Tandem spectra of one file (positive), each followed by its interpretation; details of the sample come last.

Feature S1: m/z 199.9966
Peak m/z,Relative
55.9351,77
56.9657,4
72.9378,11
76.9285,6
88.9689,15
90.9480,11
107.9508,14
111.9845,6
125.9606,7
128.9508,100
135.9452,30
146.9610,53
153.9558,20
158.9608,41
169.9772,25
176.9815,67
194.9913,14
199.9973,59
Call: Likely inorganic or metal-containing ion. Estimated probability 0.80. RT = 393 s

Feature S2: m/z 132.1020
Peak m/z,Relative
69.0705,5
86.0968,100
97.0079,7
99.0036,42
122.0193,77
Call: C6H14NO2+; most likely C6H13NO2 as [M+H]+. No structure assigned. Some main peaks are unassigned, so the spectrum may be mixed. RT = 393 s

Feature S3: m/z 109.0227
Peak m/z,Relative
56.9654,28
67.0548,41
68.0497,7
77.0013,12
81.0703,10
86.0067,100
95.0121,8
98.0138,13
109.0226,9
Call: Unknown. RT = 393 s

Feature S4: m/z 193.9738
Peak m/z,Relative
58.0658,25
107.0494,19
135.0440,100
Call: Unknown. RT = 394 s

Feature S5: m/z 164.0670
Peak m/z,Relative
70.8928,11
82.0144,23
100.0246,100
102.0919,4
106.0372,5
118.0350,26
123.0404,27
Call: Likely magnesium adduct ion: MgC6H10N3O+. Estimated probability 0.56. RT = 394 s

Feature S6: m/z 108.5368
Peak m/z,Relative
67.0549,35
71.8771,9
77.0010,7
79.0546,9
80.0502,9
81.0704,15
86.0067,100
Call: No confident match or formula. RT = 395 s

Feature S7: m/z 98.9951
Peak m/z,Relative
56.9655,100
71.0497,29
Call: Likely inorganic or metal-containing ion. This scan alone may not settle the call. Estimated probability 0.78. RT = 395 s

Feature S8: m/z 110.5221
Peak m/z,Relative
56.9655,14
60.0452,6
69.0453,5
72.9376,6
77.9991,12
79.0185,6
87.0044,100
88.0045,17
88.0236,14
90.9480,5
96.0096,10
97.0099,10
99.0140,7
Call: No annotation. RT = 396 s

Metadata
MS platform: Q Exactive Plus
Material: backyard soil
Setting: city: McLoud
Method: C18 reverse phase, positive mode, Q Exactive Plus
State: OK
Extract: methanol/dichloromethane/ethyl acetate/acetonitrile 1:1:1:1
Title: Universtiy of Oklahoma USA soils 2019
